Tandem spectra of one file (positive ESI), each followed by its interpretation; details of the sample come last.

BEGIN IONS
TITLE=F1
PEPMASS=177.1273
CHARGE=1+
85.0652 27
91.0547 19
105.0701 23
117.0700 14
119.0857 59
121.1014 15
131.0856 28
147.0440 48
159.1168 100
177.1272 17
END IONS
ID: Ion C12H17O+, likely [M+H]+ of C12H16O; structure open. Estimated probability 0.79. Eluted at 3.7 min.
Peak assignments: 85.0652 C5H9O+ | 91.0547 C7H7+ | 105.0701 C8H9+ | 117.0700 C9H9+ | 119.0857 C9H11+ | 177.1272 C12H17O+ precursor

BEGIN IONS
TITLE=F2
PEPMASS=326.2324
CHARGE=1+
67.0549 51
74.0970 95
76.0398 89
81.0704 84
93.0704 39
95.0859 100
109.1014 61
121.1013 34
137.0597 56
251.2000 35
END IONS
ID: A weak lead: FA 16:2;O amide of glycine, C18H31NO4, [M+H]+. Estimated probability 0.80. Eluted at 3.7 min.
Peak assignments: 67.0549 C5H7+ | 74.0970 C4H12N+ | 76.0398 C2H6NO2+ | 81.0704 C6H9+ | 93.0704 C7H9+ | 95.0859 C7H11+ | 109.1014 C8H13+ | 137.0597 C8H9O2+ | 251.2000 C16H27O2+

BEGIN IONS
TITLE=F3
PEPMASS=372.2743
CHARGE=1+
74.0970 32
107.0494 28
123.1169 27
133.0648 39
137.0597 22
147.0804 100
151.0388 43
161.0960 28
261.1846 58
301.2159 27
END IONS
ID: Best ion formula, uncertain: C20H38NO5+. Estimated probability 0.82. Eluted at 3.7 min.
Peak assignments: 74.0970 C4H12N+ | 107.0494 C7H7O+ | 133.0648 C9H9O+ | 137.0597 C8H9O2+ | 147.0804 C10H11O+ | 151.0388 C8H7O3+ | 161.0960 C11H13O+ | 261.1846 C17H25O2+ | 301.2159 C20H29O2+

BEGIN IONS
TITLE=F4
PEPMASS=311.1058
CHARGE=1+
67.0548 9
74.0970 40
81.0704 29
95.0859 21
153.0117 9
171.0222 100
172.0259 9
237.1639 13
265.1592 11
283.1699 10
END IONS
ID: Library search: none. No formula scored well. By mass alone: 95.0859 C7H11+, 81.0704 C6H9+. Eluted at 3.7 min.

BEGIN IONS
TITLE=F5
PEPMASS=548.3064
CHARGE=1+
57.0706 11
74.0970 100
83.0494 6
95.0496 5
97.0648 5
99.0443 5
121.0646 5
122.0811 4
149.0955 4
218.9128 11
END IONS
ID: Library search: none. Ranked ion formulas (unconfirmed): C26H46NO11+ (score 0.67, explains 72%). Under C26H46NO11+: main product ions: 149.0955 C10H13O+, 121.0646 C8H9O+, 99.0443 C5H7O2+, 97.0648 C6H9O+, 95.0496 C6H7O+, 83.0494 C5H7O+, 57.0706 C4H9+. Eluted at 3.8 min.

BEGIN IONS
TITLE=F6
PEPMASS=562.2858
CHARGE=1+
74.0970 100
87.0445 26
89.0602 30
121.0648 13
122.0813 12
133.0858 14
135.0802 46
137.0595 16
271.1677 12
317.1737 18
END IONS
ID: Best ion formula, uncertain: C26H44NO12+. Estimated probability 0.63. Eluted at 3.8 min.
Peak assignments: 74.0970 C4H12N+ | 87.0445 C4H7O2+ | 89.0602 C4H9O2+ | 121.0648 C8H9O+ | 122.0813 C4H12NO3+ | 135.0802 C9H11O+ | 137.0595 C8H9O2+

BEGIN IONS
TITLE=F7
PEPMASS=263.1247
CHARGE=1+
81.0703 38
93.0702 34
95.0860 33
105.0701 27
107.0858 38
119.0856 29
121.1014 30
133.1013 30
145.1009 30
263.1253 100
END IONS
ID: Ion C13H20NaO4+, likely [M+Na]+ of C13H20O4; structure open. Estimated probability 0.86. Eluted at 3.8 min.
Peak assignments: 81.0703 C6H9+ | 93.0702 C7H9+ | 95.0860 C7H11+ | 105.0701 C8H9+ | 107.0858 C8H11+ | 119.0856 C9H11+ | 263.1253 C13H20NaO4+ precursor

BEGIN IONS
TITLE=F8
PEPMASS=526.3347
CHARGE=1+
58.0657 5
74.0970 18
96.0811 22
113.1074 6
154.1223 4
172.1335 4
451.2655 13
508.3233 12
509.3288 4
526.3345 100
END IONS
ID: A weak lead: HexCer 20:1;O2, C26H49NO8, [M+Na]+. Estimated probability 0.58. Eluted at 3.8 min.
Peak assignments: 58.0657 C3H8N+ | 74.0970 C4H12N+ | 96.0811 C6H10N+ | 154.1223 C9H16NO+ | 172.1335 C9H18NO2+ | 526.3345 C26H49NNaO8+ precursor

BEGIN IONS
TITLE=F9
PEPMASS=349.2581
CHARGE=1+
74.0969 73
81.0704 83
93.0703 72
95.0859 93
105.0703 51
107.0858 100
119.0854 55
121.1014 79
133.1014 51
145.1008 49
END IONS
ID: Best ion formula, uncertain: C18H37O6+. Estimated probability 0.64. Eluted at 3.8 min.
Chance of each structure for C18H36O6 [M+H]+: 0.10 9,10,12,13-Tetrahydroxyoctadecanoic acid, CCCCCC(O)C(O)CC(O)C(O)CCCCCCCC(=O)O | 0.90 none of these
Peak assignments: 81.0704 C6H9+ | 93.0703 C7H9+ | 95.0859 C7H11+ | 105.0703 C8H9+ | 107.0858 C8H11+ | 119.0854 C9H11+

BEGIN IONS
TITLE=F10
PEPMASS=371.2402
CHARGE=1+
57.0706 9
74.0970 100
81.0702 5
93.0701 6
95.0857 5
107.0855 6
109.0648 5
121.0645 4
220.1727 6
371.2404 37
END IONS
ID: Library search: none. No formula scored well. By mass alone: 107.0855 C8H11+, 95.0857 C7H11+, 93.0701 C7H9+, 81.0702 C6H9+, 74.0970 C4H12N+. Eluted at 3.8 min.

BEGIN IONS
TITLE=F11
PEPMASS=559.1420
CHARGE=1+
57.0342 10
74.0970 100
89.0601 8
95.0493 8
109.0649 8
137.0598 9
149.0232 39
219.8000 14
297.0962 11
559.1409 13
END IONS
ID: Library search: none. No formula scored well. By mass alone: 149.0232 C8H5O3+, 137.0598 C8H9O2+, 109.0649 C7H9O+, 95.0493 C6H7O+, 89.0601 C4H9O2+. Often a marker: 149.0232 (phthalate); isomers are possible. Eluted at 3.8 min.

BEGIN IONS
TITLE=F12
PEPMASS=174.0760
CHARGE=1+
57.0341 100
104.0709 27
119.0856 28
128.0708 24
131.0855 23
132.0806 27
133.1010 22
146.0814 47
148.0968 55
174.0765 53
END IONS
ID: Ion formula C7H12NO4+; adduct and structure open. Eluted at 3.8 min.

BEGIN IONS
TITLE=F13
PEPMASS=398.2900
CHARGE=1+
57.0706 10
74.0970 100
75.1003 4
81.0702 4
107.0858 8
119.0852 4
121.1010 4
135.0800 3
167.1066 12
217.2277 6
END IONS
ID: Best ion formula, uncertain: C22H40NO5+. Estimated probability 0.78. Eluted at 3.9 min.
Peak assignments: 57.0706 C4H9+ | 107.0858 C8H11+ | 167.1066 C10H15O2+

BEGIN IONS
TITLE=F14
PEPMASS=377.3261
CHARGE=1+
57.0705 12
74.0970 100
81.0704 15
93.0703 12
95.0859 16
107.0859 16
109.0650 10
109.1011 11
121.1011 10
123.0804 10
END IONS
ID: Best ion formula, uncertain: C21H45O5+. This spectrum alone may not be enough to confirm it. Eluted at 3.9 min.

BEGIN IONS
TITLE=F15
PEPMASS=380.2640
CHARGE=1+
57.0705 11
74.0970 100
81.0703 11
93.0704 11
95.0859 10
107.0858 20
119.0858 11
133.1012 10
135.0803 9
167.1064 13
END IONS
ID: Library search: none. No formula scored well. By mass alone: 135.0803 C9H11O+, 119.0858 C9H11+, 107.0858 C8H11+, 95.0859 C7H11+, 93.0704 C7H9+, 81.0703 C6H9+. Eluted at 4.0 min.

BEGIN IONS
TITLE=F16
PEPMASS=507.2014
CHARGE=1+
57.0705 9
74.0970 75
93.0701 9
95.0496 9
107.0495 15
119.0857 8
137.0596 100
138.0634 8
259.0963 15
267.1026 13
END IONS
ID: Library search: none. No formula scored well. By mass alone: 119.0857 C9H11+, 107.0495 C7H7O+, 95.0496 C6H7O+, 93.0701 C7H9+, 74.0970 C4H12N+. Eluted at 4.0 min.

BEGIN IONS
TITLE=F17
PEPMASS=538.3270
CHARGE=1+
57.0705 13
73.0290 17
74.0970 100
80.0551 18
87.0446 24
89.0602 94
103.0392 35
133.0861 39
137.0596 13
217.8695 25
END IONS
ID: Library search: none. No formula scored well. By mass alone: 103.0392 C4H7O3+, 89.0602 C4H9O2+. Often a marker: 89.0602 (polyethylene glycol unit); isomers are possible. Eluted at 4.0 min.

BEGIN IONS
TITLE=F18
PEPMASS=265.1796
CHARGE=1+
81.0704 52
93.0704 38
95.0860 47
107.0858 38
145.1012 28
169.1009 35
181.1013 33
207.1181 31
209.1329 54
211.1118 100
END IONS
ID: Ion C16H25O3+, likely [M+H]+ of C16H24O3; structure open. Estimated probability 0.80. Eluted at 4.0 min.
Peak assignments: 81.0704 C6H9+ | 93.0704 C7H9+ | 95.0860 C7H11+ | 107.0858 C8H11+ | 169.1009 C13H13+ | 181.1013 C14H13+

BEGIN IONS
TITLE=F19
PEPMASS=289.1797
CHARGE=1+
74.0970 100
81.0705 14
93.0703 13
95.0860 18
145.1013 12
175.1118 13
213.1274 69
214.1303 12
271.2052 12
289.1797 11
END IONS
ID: Ion C18H25O3+, likely [M+H]+ of C18H24O3; structure open. Estimated probability 0.84. Eluted at 4.0 min.
Chance of each structure for C18H24O3 [M+H]+: 0.06 CC(=O)CCC1(C)C(=O)CCC2(C)c3cocc3CCC12 | 0.05 CCC(=O)OC1c2c(C)coc2CC2=CCCC(C)C21C | 0.89 none of these
Peak assignments: 81.0705 C6H9+ | 93.0703 C7H9+ | 95.0860 C7H11+ | 175.1118 C12H15O+ | 213.1274 C15H17O+ | 289.1797 C18H25O3+ precursor

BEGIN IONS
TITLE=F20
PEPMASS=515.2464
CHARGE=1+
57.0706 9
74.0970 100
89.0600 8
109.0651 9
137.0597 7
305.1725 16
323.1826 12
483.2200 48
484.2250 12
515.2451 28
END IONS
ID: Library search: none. No formula scored well. Mass differences fit CH4O to 483.2200. By mass alone: 137.0597 C8H9O2+, 109.0651 C7H9O+, 89.0600 C4H9O2+. Eluted at 4.0 min.

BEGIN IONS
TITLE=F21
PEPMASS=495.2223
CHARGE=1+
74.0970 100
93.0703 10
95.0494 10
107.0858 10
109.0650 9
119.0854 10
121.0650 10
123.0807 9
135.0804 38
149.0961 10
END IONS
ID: Best ion formula, uncertain: C25H35O10+. Much of the strong signal is not assigned to this ion. Eluted at 4.0 min.

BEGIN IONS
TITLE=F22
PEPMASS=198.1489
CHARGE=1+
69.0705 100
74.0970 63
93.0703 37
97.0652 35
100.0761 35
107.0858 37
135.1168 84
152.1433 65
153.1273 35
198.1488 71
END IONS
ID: Best ion formula, uncertain: C11H20NO2+. Estimated probability 0.72. Eluted at 4.0 min.
Peak assignments: 69.0705 C5H9+ | 74.0970 C4H12N+ | 93.0703 C7H9+ | 97.0652 C6H9O+ | 100.0761 C5H10NO+ | 107.0858 C8H11+ | 152.1433 C10H18N+ | 153.1273 C10H17O+ | 198.1488 C11H20NO2+ precursor

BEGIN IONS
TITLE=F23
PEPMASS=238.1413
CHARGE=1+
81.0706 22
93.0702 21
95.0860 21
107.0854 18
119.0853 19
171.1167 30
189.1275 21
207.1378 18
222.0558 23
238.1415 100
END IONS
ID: Ion formula C11H21NNaO3+; adduct and structure open. Another ion of the same compound would help confirm this. Estimated probability 0.95. Eluted at 4.0 min.
Peak assignments: 81.0706 C6H9+ | 93.0702 C7H9+ | 95.0860 C7H11+ | 107.0854 C8H11+ | 119.0853 C9H11+ | 238.1415 C11H21NNaO3+ precursor

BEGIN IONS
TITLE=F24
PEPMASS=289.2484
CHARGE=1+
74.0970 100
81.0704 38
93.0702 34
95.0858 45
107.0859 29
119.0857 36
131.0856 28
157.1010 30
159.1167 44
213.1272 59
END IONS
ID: Best ion formula, uncertain: C15H33N2O3+. A better scan would help confirm this. Estimated probability 0.83. Eluted at 4.0 min.
Peak assignments: 74.0970 C4H12N+ | 81.0704 C6H9+ | 93.0702 C7H9+ | 95.0858 C7H11+ | 107.0859 C8H11+ | 119.0857 C9H11+ | 157.1010 C12H13+

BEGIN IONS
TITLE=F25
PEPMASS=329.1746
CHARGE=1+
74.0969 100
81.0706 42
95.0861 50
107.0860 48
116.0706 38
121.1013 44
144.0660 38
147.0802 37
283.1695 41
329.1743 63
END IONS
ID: Ion formula C20H25O4+; adduct and structure open. Estimated probability 0.99. Eluted at 4.0 min.
Peak assignments: 81.0706 C6H9+ | 95.0861 C7H11+ | 107.0860 C8H11+ | 147.0802 C10H11O+ | 283.1695 C19H23O2+ | 329.1743 C20H25O4+ precursor

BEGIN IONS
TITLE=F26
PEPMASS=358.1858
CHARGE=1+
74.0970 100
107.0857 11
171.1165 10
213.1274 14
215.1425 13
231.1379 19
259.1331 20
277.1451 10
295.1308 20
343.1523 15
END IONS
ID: Best ion formula, uncertain: C17H28NO7+. Estimated probability 0.75. Eluted at 4.0 min.
Peak assignments: 74.0970 C4H12N+ | 107.0857 C8H11+ | 171.1165 C13H15+ | 213.1274 C15H17O+ | 215.1425 C15H19O+ | 231.1379 C15H19O2+ | 259.1331 C16H19O3+

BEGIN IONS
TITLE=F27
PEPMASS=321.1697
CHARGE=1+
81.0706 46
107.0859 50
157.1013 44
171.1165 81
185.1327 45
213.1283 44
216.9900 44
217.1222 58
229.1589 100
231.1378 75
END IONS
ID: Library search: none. No formula scored well. By mass alone: 171.1165 C13H15+, 157.1013 C12H13+, 107.0859 C8H11+. Eluted at 4.0 min.

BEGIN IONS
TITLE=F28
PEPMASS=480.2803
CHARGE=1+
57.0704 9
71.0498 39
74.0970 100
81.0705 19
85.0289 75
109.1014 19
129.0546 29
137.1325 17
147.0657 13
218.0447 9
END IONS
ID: Best ion formula, uncertain: C22H42NO10+. Estimated probability 0.58. Eluted at 4.1 min.
Peak assignments: 57.0704 C4H9+ | 71.0498 C4H7O+ | 81.0705 C6H9+ | 85.0289 C4H5O2+ | 109.1014 C8H13+ | 129.0546 C6H9O3+ | 137.1325 C10H17+ | 147.0657 C6H11O4+ | 218.0447 C11H8NO4+

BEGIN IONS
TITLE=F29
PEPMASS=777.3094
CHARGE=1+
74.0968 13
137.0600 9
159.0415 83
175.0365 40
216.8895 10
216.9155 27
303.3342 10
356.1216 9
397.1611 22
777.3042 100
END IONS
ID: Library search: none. No formula scored well. By mass alone: 137.0600 C8H9O2+, 74.0968 C4H12N+. Eluted at 4.1 min.

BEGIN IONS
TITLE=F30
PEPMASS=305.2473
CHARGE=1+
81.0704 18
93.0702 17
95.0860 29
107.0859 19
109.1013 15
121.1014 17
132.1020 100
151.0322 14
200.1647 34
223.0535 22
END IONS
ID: Ion formula C20H33O2+; adduct and structure open. Estimated probability 1.00. Eluted at 4.1 min.
Chance of each structure for C20H32O2 [M+H]+: 0.10 Drostanolone, CC1CC2(C)C(CCC3C4CCC(O)C4(C)CCC32)CC1=O | 0.90 none of these
Peak assignments: 81.0704 C6H9+ | 93.0702 C7H9+ | 95.0860 C7H11+ | 107.0859 C8H11+ | 109.1013 C8H13+

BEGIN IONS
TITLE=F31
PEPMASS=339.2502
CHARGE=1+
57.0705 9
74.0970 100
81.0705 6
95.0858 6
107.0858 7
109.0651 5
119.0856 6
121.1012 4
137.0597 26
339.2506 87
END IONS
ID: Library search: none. No formula scored well. By mass alone: 137.0597 C8H9O2+, 119.0856 C9H11+, 107.0858 C8H11+, 95.0858 C7H11+. Eluted at 4.1 min.

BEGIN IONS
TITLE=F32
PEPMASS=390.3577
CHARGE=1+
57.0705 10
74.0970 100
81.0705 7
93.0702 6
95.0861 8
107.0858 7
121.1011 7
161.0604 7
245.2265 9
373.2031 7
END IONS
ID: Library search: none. No formula scored well. By mass alone: 107.0858 C8H11+, 95.0861 C7H11+, 93.0702 C7H9+. Eluted at 4.1 min.

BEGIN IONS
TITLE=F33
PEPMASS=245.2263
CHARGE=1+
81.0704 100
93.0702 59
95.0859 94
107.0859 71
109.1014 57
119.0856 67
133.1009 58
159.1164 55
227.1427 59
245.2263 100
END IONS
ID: Best ion formula, uncertain: C18H29+. Estimated probability 0.84. Eluted at 4.1 min.
Peak assignments: 81.0704 C6H9+ | 93.0702 C7H9+ | 95.0859 C7H11+ | 107.0859 C8H11+ | 109.1014 C8H13+ | 119.0856 C9H11+ | 245.2263 C18H29+ precursor

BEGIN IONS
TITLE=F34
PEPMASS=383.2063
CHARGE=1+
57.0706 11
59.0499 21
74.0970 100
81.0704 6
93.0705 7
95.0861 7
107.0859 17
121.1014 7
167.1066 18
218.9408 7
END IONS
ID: Ion formula C20H31O7+; adduct and structure open. Another ion of the same compound would help confirm this. Much of the strong signal is not assigned to this ion. Eluted at 4.1 min.

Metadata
Source given for the study: environmental samples
Mass spectrometer: Q Exactive HF
Preparation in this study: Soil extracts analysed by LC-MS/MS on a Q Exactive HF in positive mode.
Material: forest soil
Setting: forest
Method: positive mode LC-MS/MS, Q Exactive HF
Study: Tuebingen Forest Soil Meta-Metabolome
